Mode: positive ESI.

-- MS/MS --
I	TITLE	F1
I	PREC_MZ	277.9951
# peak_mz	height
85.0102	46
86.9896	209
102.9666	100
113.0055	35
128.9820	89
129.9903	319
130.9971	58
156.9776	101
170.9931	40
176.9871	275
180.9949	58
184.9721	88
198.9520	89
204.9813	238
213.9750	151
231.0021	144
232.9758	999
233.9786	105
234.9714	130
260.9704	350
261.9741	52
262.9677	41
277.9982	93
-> C9H12NO3S3+; most likely C9H11NO3S3 as [M+H]+. No structure assigned. (p = 0.87). RT = 5.1 min.
Annotated peaks: 277.9982 precursor; 260.9704 C9H9O3S3+ (NH3 lost); 232.9758 C8H9O2S3+ (CH3NO lost); 231.0021 C8H9NO3S2+•; 213.9750 C8H6O3S2+•; 204.9813 C7H9OS3+ (C2H3NO2 lost); 184.9721 C7H5O2S2+ (C2H7NOS lost); 180.9949 C8H5O3S+ (CH7NS2 lost); 156.9776 C6H5OS2+; 130.9971 C5H7S2+; 128.9820 C5H5S2+; 102.9666 C3H3S2+; 86.9896 C3H3OS+; 85.0102 C4H5S+

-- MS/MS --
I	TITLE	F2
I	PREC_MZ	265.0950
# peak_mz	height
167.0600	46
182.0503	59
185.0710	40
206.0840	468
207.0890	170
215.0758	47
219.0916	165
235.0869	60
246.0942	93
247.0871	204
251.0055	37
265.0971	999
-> Likely Perlolyrine, OCc1ccc(-c2nccc3c2[nH]c2ccccc23)o1 (C16H12N2O2, [M+H]+). (p = 0.72). RT = 5.3 min.
Annotated peaks: 265.0971 precursor; 235.0869 C15H11N2O+ (CH2O lost); 219.0916 C15H11N2+ (CH2O2 lost); 206.0840 C14H10N2+•; 185.0710 C11H9N2O+ (C5H4O lost); 167.0600 C11H7N2+ (C5H6O2 lost)
Chance of each structure for C16H12N2O2 [M+H]+: Perlolyrine, OCc1ccc(-c2nccc3c2[nH]c2ccccc23)o1, p=72%; none of these, p=28%

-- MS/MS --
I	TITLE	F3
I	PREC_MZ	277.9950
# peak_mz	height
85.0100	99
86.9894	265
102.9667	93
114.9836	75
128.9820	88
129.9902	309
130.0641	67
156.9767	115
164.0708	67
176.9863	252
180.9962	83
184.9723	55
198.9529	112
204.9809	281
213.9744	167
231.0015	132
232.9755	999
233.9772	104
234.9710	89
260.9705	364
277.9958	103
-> C9H12NO3S3+; most likely C9H11NO3S3 as [M+H]+. No structure assigned. (p = 0.86). RT = 5.1 min.
Annotated peaks: 277.9958 precursor; 260.9705 C9H9O3S3+ (NH3 lost); 232.9755 C8H9O2S3+ (CH3NO lost); 231.0015 C8H9NO3S2+•; 213.9744 C8H6O3S2+•; 204.9809 C7H9OS3+ (C2H3NO2 lost); 184.9723 C7H5O2S2+ (C2H7NOS lost); 176.9863 C6H9S3+; 156.9767 C6H5OS2+; 130.0641 C9H8N+; 128.9820 C5H5S2+; 114.9836 C4H3O2S+; 102.9667 C3H3S2+; 86.9894 C3H3OS+; 85.0100 C4H5S+

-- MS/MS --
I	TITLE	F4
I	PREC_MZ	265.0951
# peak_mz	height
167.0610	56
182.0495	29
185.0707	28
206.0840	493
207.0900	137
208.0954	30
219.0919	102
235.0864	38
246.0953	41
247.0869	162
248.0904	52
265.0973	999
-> Likely Perlolyrine, OCc1ccc(-c2nccc3c2[nH]c2ccccc23)o1 (C16H12N2O2, [M+H]+). (p = 0.74). RT = 5.3 min.
Annotated peaks: 265.0973 precursor; 247.0869 C16H11N2O+ (H2O lost); 235.0864 C15H11N2O+ (CH2O lost); 219.0919 C15H11N2+ (CH2O2 lost); 206.0840 C14H10N2+•; 185.0707 C11H9N2O+ (C5H4O lost); 167.0610 C11H7N2+ (C5H6O2 lost)
Chance of each structure for C16H12N2O2 [M+H]+: Perlolyrine, OCc1ccc(-c2nccc3c2[nH]c2ccccc23)o1, p=74%; none of these, p=26%

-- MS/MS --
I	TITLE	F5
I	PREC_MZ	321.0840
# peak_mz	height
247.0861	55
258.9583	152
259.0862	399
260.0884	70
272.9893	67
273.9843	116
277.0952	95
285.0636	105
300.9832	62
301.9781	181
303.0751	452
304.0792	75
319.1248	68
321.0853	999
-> Neutral losses: H2O to 303.0751, C2H2O3 to 247.0861. Formula: undetermined. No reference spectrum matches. RT = 5.9 min

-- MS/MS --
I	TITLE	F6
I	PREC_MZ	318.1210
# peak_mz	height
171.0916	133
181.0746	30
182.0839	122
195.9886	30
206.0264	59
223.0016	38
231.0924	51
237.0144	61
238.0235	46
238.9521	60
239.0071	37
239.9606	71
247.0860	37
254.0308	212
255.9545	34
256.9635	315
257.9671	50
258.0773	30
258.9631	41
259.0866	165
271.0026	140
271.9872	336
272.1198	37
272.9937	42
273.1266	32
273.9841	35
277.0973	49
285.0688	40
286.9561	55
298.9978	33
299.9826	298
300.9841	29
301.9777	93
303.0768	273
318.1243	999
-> Reads as metal adduct ion. (p = 0.56). RT = 5.9 min

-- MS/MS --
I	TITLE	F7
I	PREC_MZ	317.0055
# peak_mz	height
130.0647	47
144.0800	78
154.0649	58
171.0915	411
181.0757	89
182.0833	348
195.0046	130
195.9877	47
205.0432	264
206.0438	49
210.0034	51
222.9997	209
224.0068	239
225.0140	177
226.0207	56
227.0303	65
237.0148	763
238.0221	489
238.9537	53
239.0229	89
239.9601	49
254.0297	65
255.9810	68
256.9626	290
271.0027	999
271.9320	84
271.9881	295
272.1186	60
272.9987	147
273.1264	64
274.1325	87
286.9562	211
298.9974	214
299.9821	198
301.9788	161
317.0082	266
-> Neutral losses: NH3 to 299.9821, H2O to 298.9974, CH2O2 to 271.0027. Formula: undetermined. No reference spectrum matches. RT = 5.8 min

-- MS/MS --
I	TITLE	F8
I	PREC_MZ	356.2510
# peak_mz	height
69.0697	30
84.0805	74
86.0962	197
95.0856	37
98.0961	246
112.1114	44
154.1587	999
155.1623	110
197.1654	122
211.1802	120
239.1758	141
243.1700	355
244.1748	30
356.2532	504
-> C18H34N3O4+; most likely C18H33N3O4 as [M+H]+. No structure assigned. Likely class: Carboxylic acids and derivatives. (p = 0.79). RT = 5.6 min.
Annotated peaks: 356.2532 precursor; 243.1700 C12H23N2O3+; 239.1758 C13H23N2O2+; 211.1802 C12H23N2O+; 197.1654 C11H21N2O+; 154.1587 C10H20N+; 112.1114 C7H14N+; 98.0961 C6H12N+; 86.0962 C5H12N+; 84.0805 C5H10N+

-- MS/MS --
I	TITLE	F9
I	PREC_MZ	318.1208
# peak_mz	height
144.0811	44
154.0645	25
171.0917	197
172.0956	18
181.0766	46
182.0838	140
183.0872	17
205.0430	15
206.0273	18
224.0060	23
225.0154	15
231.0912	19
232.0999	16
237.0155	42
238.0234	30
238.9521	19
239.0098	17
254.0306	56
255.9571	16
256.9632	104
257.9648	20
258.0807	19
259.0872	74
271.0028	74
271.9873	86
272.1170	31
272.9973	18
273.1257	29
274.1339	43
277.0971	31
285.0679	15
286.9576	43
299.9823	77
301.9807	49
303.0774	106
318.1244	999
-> Ion formula probably C19H16N3O2+. RT = 5.8 min

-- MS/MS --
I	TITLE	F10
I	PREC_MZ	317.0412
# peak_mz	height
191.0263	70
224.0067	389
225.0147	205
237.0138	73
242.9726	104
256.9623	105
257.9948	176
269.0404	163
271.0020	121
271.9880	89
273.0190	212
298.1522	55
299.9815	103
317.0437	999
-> Neutral losses: C2H6O to 271.0020, CH4S to 269.0404. Formula: undetermined. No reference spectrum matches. RT = 5.3 min

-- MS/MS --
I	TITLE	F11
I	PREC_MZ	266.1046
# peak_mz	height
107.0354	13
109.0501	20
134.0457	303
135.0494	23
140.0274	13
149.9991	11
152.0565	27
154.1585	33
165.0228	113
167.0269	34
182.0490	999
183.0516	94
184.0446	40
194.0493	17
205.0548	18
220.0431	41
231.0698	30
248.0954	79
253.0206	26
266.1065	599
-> Likely CSc1nc(NCC=C(C)CO)c2[nH]cnc2n1 (C11H15N5OS, [M+H]+). Likely class: Imidazopyrimidines. (p = 0.73). RT = 5.0 min.
Annotated peaks: 266.1065 precursor; 248.0954 C11H14N5S+ (H2O lost); 182.0490 C6H8N5S+ (C5H8O lost); 165.0228 C6H5N4S+; 134.0457 C5H4N5+
Chance of each structure for C11H15N5OS [M+H]+: CSc1nc(NCC=C(C)CO)c2[nH]cnc2n1, p=73%; none of these, p=27%

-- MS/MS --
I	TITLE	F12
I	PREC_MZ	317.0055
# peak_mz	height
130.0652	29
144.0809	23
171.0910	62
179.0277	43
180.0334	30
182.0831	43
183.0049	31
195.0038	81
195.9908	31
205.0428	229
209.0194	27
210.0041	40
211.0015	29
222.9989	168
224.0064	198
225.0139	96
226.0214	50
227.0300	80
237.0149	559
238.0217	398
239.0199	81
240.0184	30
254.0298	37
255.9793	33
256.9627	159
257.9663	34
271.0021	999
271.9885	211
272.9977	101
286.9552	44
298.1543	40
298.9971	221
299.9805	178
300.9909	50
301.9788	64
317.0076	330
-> Neutral losses: NH3 to 299.9805, H2O to 298.9971, CH2O2 to 271.0021. Formula: undetermined. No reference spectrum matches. RT = 5.8 min

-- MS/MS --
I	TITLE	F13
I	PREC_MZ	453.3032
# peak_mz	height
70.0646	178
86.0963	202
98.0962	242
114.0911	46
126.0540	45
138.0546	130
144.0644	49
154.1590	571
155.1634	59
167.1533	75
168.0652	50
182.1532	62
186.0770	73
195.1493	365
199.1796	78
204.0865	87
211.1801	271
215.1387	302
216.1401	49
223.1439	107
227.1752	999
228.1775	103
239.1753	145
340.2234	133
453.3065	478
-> Ion formula probably C23H41N4O5+. (p = 0.70). RT = 5.6 min.
Annotated peaks: 453.3065 precursor; 340.2234 C19H32O5+•; 239.1753 C13H23N2O2+; 227.1752 C12H23N2O2+; 223.1439 C12H19N2O2+; 215.1387 C10H19N2O3+; 211.1801 C12H23N2O+; 204.0865 C8H14NO5+; 199.1796 C11H23N2O+; 195.1493 C11H19N2O+; 182.1532 C11H20NO+; 168.0652 C8H10NO3+; 167.1533 C10H19N2+; 154.1590 C10H20N+; 144.0644 C6H10NO3+; 138.0546 C7H8NO2+; 126.0540 C6H8NO2+; 114.0911 C6H12NO+; 98.0962 C6H12N+; 86.0963 C5H12N+; 70.0646 C4H8N+

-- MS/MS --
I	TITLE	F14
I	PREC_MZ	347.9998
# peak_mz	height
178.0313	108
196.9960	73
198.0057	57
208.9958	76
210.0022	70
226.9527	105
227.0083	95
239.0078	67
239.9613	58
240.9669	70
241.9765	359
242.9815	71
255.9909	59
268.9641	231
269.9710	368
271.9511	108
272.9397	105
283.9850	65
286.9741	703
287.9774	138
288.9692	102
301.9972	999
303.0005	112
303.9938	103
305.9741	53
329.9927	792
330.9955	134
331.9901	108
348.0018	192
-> Ion formula probably C12H14NO5S3+. (p = 0.74). RT = 5.5 min.
Annotated peaks: 348.0018 precursor; 301.9972 C11H12NO3S3+ (CH2O2 lost); 286.9741 C10H9NO3S3+•; 269.9710 C10H8NO2S3+ (C2H6O3 lost); 255.9909 C10H10NOS3+ (C2H4O4 lost); 241.9765 C9H8NOS3+; 226.9527 C8H5NOS3+•; 178.0313 C9H8NOS+

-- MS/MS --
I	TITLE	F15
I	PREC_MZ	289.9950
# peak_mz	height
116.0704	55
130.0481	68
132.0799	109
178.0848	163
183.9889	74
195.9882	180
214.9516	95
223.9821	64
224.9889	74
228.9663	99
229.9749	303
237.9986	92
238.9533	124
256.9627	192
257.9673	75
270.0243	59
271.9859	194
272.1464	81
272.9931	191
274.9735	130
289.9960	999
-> Reads as metal adduct ion. (p = 0.56). RT = 5.1 min

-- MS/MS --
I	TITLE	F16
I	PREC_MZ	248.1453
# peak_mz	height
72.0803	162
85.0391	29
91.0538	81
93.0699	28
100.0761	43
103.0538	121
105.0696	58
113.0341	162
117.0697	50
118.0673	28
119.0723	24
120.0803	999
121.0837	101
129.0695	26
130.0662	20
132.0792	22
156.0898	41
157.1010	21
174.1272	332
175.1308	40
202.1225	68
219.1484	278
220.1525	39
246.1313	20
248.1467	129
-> Low-mass fragments fit 174.1272 C12H16N+, 120.0803 C8H10N+, 105.0696 C8H9+, 103.0538 C8H7+, 91.0538 C7H7+, 72.0803 C4H10N+. Possible markers: 120.0803 (phenylalanine immonium). Formula: undetermined. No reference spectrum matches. RT = 5.3 min

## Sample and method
Organism or sample type: Burkholderia
Mass spectrometer: impact
Run details: strain: Burkholderia cenocepacia J2315 hmgA variant; genotype: hmgA variant; extract: ethyl acetate; time: 48 h; medium: LB
Data set: Burkholderia trimethoprim LB
Tags: Burkholderia, Trimethoprim
